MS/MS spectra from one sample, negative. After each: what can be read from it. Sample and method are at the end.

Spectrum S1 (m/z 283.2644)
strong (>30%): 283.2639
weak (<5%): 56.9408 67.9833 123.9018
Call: Tentative composition C18H35O2-. tR 100 s. CE 35.

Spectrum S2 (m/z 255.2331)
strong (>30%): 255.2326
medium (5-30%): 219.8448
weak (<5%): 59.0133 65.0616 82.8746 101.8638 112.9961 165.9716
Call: Tentative composition C16H31O2-. Possibly formed in the source. tR 101 s. CE 35.

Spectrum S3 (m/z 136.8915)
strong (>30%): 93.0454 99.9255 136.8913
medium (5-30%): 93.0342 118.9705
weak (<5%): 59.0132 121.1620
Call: Likely inorganic or metal-containing ion. A better scan would help confirm this. tR 101 s. CE 35.

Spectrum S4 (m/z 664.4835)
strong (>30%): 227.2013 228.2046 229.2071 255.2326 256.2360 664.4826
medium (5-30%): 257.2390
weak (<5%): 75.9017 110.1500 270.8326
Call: The ion is C35H69NO8P-. The selected precursor is its M+2 isotope peak. tR 102 s. CE 35.

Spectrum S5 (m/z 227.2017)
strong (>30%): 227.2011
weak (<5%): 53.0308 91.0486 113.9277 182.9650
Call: Tentative composition C14H27O2-. Possibly formed in the source. tR 103 s. CE 35.

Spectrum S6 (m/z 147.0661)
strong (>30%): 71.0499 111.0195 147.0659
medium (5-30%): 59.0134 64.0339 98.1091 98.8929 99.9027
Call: The ion is C6H11O4-. A better scan would help confirm this. tR 103 s. CE 35.
Peak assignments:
147.0659 C6H11O4- (precursor)
71.0499 C4H7O- (C2H4O3 lost)
59.0134 C2H3O2- (C4H8O2 lost)

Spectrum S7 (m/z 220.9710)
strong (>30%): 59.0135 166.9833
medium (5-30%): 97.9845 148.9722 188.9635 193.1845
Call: Likely inorganic or metal-containing ion. A better scan would help confirm this. tR 103 s. CE 35.

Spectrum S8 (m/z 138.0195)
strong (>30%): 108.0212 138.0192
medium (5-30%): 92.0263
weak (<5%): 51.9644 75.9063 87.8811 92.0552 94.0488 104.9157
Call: The ion is C6H4NO3-. A better scan would help confirm this. tR 105 s. CE 35.

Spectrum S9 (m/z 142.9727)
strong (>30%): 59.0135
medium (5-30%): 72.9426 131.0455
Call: Likely inorganic or metal-containing ion. A better scan would help confirm this. The spectrum may be mixed. tR 105 s. CE 35.

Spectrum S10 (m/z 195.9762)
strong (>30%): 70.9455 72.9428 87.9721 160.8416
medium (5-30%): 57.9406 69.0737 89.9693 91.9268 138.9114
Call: Likely inorganic or metal-containing ion. tR 105 s. CE 35.

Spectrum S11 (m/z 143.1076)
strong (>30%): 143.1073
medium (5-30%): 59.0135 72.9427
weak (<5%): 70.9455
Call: C8H15O2-; most likely C8H16O2 as [M-H]-. No structure assigned. tR 106 s. CE 35.
Peak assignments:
143.1073 C8H15O2- (precursor)
59.0135 C2H3O2- (C6H12 lost)
Ranked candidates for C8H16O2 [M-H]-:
Hexyl acetate, CCCCCCOC(C)=O, p=0.25
none of these, p=0.75

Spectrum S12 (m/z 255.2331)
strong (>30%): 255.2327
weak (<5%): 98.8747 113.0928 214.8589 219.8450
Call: Tentative composition C16H31O2-. Possibly formed in the source. tR 107 s. CE 35.

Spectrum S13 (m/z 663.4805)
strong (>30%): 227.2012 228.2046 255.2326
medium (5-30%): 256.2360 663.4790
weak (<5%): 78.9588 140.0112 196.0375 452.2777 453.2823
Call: Lipid PE 30:0 (C35H70NO8P, [M-H]-); chains and positions are not fixed. The selected precursor is its M+1 isotope peak. tR 107 s. CE 35.

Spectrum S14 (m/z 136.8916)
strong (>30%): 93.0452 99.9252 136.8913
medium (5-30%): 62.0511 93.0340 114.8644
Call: Unassigned. tR 107 s. CE 35.

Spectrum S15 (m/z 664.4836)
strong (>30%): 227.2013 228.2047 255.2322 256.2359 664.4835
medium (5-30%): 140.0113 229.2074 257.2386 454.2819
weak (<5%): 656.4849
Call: Tentative composition C35H69NO8P-. The selected precursor is its M+2 isotope peak. tR 107 s. CE 35.

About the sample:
Species: Vibrio cholerae
MS platform: Thermo Fusion Orbitrap
Sample: strain: N16961 background; method: hilic neg; material: bacterial cells; factor: mutanat; sample source: Bacterial origin
Title: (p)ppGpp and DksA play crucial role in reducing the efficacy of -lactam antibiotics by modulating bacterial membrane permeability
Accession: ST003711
